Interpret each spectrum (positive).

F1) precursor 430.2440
strong (>30%): 159.066 [C7H11O4+ (*CCOC(=O)CCC(=O)OC)] 216.124 [C10H18NO4+]
medium (5-30%): 99.045 [C5H7O2+] 102.093 115.040 [C5H7O3+ (*C(=O)CCC(=O)OC)] 123.118 [C9H15+] 217.130 242.141 [C12H20NO4+ (C9H16O4 lost)] 305.125 [C13H21O8+ (C8H15N lost)] 347.085 430.242 [C21H36NO8+ precursor]
weak (<5%): 84.079 120.082 124.124 160.070 216.078 218.132 385.061
Interpretation: Likely COC(=O)CCC(=O)OCCN1C(C)(C)CC(OC(=O)CCC(=O)OC)CC1(C)C (C21H35NO8, [M+H]+). Class: Carboxylic acids and derivatives. Estimated probability 0.77. It comes off at 210 s.
Chance of each structure for C21H35NO8 [M+H]+: COC(=O)CCC(=O)OCCN1C(C)(C)CC(OC(=O)CCC(=O)OC)CC1(C)C (0.77); not listed (0.23)

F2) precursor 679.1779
strong (>30%): 351.085 365.065
medium (5-30%): 237.094 [C16H13O2+] 325.076 347.159 349.069 352.085 353.098 366.070 369.095 373.058
weak (<5%): 179.068 [C8H12NaO3+] 312.097 313.105 333.075 347.118 354.107 355.056
Interpretation: Tentative composition C36H32NaO12+. Estimated probability 0.58. It comes off at 213 s.

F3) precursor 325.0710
strong (>30%): 247.075 [C17H11O2+ (CH2O4 lost)] 255.063 283.061 [C16H11O5+ (C2H2O lost)]
medium (5-30%): 136.075 144.058 145.065 [C10H9O+ (C8H4O5 lost)] 164.072 199.079 211.076 [C14H11O2+ (C4H2O4 lost)] 219.082 [C16H11O+ (C2H2O5 lost)] 221.096 227.072 [C14H11O3+ (C4H2O3 lost)] 237.090 256.068 263.073 [C17H11O3+ (CH2O3 lost)] 265.086 284.070 323.148
Interpretation: Likely formula C18H12O6 ([M+H]+, ion C18H13O6+). Estimated probability 0.76. It comes off at 214 s.

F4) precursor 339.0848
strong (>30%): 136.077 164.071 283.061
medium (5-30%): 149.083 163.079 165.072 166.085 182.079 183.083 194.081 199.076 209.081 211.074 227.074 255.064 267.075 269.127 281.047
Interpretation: Ion formula C17H16NaO6+; adduct and structure open. This ion alone may not settle the call. Much of the strong signal is not assigned to this ion. It comes off at 215 s.

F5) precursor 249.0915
strong (>30%): 203.085 [C16H11+ (CH2O2 lost)] 231.081 [C17H11O+ (H2O lost)]
medium (5-30%): 178.079 202.079 204.089 206.075 207.081 [C15H11O+ (C2H2O lost)] 219.080 [C16H11O+ (CH2O lost)] 221.096 [C16H13O+ (CO lost)] 232.084 235.076 [C16H11O2+ (CH2 lost)] 247.074 249.091 [C17H13O2+ precursor]
weak (<5%): 107.050 193.103 [C15H13+ (C2O2 lost)] 220.089 222.103 225.091
Interpretation: Likely formula C17H12O2 ([M+H]+, ion C17H13O2+). Estimated probability 0.86. It comes off at 219 s.
Chance of each structure for C17H12O2 [M+H]+: 3,3'-spirobi[indene]-4,4'-diol, Oc1cccc2c1C1(C=C2)C=Cc2cccc(O)c21 (0.08); 10,12-dihydrobenzo[b]xanthen-9-one, O=C1C=Cc2cc3c(cc2C1)Cc1ccccc1O3 (0.06); not listed (0.86)

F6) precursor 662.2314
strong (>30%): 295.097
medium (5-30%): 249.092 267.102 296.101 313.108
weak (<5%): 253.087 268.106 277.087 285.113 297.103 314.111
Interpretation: Candidate ion formulas, none certain: C28H40NO17+ (score 0.56, explains 100%). The first would be C28H36O17 as [M+NH4]+. Assuming C28H40NO17+: assigned ions: 313.108 C18H17O5+, 295.097 C18H15O4+, 267.102 C17H15O3+, 249.092 C17H13O2+. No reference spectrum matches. It comes off at 224 s.

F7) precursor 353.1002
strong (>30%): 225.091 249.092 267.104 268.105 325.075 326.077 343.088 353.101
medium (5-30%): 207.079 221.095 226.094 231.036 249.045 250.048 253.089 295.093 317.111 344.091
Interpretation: Tentative composition C18H18NaO6+. This scan alone may not settle the call. It comes off at 224 s.

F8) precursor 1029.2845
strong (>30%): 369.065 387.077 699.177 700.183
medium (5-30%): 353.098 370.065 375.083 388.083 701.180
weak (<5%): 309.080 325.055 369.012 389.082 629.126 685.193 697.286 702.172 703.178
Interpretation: Tentative composition C46H54NaO25+. This ion alone may not settle the call. Estimated probability 0.67. It comes off at 226 s.

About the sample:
Species: Ceratotherium simum simum
MS platform: maXis
Study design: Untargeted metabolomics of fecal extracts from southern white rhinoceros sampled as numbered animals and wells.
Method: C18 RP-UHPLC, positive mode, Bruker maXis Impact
Material: feces
Extract: methanol
Study: SD Zoo - TheWilds - Maxis
Repository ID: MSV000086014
